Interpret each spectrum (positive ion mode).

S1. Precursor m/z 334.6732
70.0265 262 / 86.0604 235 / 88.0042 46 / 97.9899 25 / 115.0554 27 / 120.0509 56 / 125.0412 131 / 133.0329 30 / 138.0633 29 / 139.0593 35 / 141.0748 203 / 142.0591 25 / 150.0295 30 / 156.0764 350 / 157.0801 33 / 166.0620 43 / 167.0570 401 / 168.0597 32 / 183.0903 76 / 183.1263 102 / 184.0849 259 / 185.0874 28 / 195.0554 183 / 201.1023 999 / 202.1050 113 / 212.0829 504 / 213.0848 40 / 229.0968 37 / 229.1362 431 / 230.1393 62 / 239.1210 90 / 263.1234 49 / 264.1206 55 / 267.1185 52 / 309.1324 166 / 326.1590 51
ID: By mass alone: 86.0604 C4H8NO+. No confident formula. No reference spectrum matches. Retention time: 2.9 min.

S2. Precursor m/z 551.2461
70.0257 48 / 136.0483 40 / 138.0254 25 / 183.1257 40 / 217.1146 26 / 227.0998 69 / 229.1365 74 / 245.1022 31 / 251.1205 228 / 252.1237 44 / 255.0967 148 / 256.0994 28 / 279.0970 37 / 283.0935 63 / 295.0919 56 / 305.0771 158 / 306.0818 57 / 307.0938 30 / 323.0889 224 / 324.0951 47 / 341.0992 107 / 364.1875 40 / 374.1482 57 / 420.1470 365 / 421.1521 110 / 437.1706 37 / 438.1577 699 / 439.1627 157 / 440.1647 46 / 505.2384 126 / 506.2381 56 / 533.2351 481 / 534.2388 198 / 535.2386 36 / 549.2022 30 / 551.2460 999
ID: Losses from the precursor: H2O to 533.2351, CH2O2 to 505.2384. No confident formula. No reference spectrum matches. Retention time: 3.6 min.

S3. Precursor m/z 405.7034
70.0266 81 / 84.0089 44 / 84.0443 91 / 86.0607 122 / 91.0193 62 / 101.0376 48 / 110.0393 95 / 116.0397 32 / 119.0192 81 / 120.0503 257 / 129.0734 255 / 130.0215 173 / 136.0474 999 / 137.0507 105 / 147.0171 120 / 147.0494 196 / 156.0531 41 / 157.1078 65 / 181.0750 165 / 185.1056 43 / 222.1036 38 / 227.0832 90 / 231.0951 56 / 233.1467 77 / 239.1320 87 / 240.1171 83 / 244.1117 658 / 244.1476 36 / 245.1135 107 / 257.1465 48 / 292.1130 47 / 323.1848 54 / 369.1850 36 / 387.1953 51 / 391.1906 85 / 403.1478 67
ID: By mass alone: 157.1078 C6H13N4O+, 84.0443 C4H6NO+. No confident formula. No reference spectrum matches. Retention time: 2.4 min.

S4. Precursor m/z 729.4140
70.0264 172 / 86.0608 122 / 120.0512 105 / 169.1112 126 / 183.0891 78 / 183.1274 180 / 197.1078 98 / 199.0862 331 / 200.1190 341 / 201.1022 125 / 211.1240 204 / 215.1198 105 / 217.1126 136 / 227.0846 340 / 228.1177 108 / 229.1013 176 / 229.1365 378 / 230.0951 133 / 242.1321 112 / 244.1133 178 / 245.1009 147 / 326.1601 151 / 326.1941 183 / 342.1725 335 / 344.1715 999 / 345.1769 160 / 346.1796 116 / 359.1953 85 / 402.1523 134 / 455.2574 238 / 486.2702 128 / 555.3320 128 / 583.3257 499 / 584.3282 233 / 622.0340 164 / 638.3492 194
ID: Losses from the precursor: C3H9NO2 to 638.3492. No confident formula. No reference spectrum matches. Retention time: 3.7 min.

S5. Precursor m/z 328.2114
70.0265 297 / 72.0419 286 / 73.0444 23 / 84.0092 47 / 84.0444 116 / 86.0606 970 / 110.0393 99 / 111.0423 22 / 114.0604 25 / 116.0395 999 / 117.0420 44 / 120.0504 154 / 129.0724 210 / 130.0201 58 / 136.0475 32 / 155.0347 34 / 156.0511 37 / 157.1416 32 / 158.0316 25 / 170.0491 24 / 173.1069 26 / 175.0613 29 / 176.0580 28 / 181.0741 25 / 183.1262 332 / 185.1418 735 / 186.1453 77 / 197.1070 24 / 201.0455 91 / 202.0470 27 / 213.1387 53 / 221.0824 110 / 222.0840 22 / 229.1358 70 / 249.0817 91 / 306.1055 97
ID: By mass alone: 86.0606 C4H8NO+, 84.0444 C4H6NO+. No confident formula. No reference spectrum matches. Retention time: 2.4 min.

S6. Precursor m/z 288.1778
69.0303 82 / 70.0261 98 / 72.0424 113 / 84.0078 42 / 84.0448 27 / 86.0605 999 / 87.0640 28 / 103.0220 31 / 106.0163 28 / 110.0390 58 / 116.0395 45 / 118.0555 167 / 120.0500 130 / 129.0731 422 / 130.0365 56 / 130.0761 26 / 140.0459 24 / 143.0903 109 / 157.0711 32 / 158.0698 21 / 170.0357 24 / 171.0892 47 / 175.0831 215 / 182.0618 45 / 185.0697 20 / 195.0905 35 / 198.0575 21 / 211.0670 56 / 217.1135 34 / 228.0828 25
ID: Probably not a sample metabolite as such: magnesium adduct ion, MgC11H26N3O4+. Retention time: 2.3 min.

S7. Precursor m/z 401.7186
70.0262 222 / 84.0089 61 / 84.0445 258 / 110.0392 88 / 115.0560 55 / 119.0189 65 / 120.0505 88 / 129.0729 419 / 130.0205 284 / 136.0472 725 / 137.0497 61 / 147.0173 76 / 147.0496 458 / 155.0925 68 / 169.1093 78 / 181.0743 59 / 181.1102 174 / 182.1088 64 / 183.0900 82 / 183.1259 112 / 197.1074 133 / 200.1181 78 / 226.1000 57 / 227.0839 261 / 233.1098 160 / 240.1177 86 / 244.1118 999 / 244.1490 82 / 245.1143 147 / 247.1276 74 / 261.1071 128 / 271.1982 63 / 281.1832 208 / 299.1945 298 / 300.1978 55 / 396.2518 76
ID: By mass alone: 155.0925 C6H11N4O+, 84.0445 C4H6NO+. Commonly read as 84.0445 (glutamate or glutamine fragment), though other structures fit. No confident formula. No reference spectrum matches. Retention time: 2.4 min.

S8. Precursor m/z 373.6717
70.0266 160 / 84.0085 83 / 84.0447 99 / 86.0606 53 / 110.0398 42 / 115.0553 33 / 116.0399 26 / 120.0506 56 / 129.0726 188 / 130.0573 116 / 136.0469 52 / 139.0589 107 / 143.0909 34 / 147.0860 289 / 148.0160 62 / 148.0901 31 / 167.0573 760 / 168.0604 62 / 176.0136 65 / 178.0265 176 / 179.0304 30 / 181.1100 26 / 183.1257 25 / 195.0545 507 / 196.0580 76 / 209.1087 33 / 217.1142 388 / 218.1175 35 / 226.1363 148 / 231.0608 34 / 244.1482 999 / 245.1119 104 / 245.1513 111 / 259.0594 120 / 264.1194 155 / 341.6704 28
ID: By mass alone: 86.0606 C4H8NO+, 84.0447 C4H6NO+, 84.0085 C3H2NO2+. No confident formula. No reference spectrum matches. Retention time: 2.7 min.

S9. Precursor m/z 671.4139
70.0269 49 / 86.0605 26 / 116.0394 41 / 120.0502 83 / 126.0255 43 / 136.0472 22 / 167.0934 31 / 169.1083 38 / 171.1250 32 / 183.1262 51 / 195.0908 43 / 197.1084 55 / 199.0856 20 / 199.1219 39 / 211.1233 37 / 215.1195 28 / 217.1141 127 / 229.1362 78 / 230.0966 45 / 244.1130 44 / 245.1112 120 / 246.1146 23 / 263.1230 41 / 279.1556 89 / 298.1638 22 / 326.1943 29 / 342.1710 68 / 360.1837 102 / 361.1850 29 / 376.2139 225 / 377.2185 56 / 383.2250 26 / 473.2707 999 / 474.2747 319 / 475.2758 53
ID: Tentative composition C35H55N6O7+. This spectrum alone may not be enough to confirm it. Retention time: 3.5 min.
Peaks:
- m/z 473.2707 C20H37N6O7+
- m/z 376.2139 C22H26N5O+
- m/z 360.1837 C23H24N2O2+•
- m/z 263.1230 C10H19N2O6+
- m/z 245.1112 C8H15N5O4+•
- m/z 230.0966 C17H12N+
- m/z 195.0908 C13H11N2+

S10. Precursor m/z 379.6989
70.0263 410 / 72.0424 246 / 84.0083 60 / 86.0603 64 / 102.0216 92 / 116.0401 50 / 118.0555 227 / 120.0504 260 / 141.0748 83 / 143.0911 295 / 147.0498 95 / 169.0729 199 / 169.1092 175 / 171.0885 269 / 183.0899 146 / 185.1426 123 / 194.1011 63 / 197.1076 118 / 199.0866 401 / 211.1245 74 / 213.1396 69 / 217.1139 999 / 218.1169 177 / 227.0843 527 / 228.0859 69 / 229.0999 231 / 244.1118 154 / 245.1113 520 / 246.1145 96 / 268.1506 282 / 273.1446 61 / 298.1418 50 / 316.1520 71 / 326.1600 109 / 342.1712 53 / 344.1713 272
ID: By mass alone: 86.0603 C4H8NO+, 84.0083 C3H2NO2+. No confident formula. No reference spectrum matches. Retention time: 3.2 min.

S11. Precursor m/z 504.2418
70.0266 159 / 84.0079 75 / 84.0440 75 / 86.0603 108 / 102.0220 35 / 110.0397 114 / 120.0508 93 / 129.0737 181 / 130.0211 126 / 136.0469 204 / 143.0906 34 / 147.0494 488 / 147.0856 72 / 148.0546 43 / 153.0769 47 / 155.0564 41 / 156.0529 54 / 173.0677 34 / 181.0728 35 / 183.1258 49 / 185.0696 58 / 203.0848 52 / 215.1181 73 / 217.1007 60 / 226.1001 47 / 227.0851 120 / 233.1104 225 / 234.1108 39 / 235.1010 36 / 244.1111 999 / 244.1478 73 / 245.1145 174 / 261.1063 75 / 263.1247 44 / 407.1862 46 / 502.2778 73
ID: By mass alone: 86.0603 C4H8NO+, 84.0440 C4H6NO+, 84.0079 C3H2NO2+. No confident formula. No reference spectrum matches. Retention time: 2.6 min.

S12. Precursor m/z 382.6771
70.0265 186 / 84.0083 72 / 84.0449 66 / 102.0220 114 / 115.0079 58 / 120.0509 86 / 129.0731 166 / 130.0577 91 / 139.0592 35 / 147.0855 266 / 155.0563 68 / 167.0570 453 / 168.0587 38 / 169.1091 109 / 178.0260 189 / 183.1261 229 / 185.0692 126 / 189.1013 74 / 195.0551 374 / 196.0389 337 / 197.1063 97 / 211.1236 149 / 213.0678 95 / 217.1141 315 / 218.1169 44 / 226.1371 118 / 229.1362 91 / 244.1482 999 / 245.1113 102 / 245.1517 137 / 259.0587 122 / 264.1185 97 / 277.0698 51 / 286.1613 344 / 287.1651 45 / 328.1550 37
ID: By mass alone: 84.0449 C4H6NO+, 84.0083 C3H2NO2+. No confident formula. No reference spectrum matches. Retention time: 2.3 min.

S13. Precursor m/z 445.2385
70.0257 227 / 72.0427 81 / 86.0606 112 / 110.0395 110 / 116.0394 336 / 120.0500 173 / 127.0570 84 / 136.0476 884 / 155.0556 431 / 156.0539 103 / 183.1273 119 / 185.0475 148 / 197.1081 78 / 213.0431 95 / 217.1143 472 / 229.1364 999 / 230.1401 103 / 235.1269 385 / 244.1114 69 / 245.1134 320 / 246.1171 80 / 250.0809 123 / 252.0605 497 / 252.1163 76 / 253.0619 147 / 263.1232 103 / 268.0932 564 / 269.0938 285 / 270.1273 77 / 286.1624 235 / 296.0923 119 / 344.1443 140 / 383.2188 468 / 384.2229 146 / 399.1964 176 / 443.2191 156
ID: Probably not a sample metabolite as such: magnesium adduct ion, MgC17H38N2O8Na+. Retention time: 3.5 min.

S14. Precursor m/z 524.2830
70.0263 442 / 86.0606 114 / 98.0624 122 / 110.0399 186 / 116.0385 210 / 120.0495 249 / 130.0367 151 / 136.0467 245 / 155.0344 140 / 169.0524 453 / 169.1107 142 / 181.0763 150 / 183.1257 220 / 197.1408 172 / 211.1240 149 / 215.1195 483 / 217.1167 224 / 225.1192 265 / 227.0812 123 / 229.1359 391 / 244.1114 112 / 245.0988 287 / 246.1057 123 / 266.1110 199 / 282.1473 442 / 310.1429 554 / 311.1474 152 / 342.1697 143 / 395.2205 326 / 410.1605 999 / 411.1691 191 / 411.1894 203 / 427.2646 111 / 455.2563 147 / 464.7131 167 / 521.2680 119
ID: By mass alone: 155.0344 C7H7O4+, 86.0606 C4H8NO+. No confident formula. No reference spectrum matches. Retention time: 3.5 min.

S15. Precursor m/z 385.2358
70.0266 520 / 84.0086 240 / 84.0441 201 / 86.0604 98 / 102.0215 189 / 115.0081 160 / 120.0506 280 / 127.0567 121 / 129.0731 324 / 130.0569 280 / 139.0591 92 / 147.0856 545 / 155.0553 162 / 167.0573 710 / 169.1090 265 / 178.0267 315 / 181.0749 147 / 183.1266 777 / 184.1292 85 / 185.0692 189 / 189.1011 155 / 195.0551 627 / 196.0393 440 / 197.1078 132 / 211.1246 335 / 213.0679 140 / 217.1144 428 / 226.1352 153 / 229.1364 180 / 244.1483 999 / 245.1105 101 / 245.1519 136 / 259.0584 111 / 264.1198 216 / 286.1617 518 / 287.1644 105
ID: By mass alone: 86.0604 C4H8NO+, 84.0441 C4H6NO+. Commonly read as 84.0441 (glutamate or glutamine fragment), though other structures fit. No confident formula. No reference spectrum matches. Retention time: 2.3 min.

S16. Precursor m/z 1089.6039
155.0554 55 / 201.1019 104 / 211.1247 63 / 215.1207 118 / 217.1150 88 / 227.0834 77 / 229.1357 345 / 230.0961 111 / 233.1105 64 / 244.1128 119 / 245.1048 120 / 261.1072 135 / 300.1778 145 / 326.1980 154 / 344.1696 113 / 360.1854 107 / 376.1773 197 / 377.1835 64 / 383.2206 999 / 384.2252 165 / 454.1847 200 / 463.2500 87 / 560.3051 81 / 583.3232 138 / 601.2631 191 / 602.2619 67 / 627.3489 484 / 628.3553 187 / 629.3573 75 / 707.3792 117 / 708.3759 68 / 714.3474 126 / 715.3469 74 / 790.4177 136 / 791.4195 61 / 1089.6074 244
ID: Tentative composition C55H81N10O13+. This spectrum alone may not be enough to confirm it. Retention time: 3.6 min.
Peaks:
- m/z 1089.6074 C55H81N10O13+ (precursor)
- m/z 602.2619 C32H36N5O7+
- m/z 344.1696 C16H26NO7+
- m/z 326.1980 C18H24N5O+
- m/z 300.1778 C11H22N7O3+
- m/z 261.1072 C10H17N2O6+
- m/z 245.1048 C14H15NO3+•
- m/z 201.1019 C12H13N2O+

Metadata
Source given for the study: Skin microbe isolates
Mass spectrometer: impact HD
Preparation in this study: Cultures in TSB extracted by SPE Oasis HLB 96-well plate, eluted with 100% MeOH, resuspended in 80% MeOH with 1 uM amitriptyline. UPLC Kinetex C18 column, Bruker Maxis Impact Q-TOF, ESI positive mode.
Sample metadata: material: culture extract of skin isolate; extract: SPE HLB, 100% MeOH elution; medium: TSB; setting: human skin isolate
Study: Human Skin Microbiome Isolates
Keywords: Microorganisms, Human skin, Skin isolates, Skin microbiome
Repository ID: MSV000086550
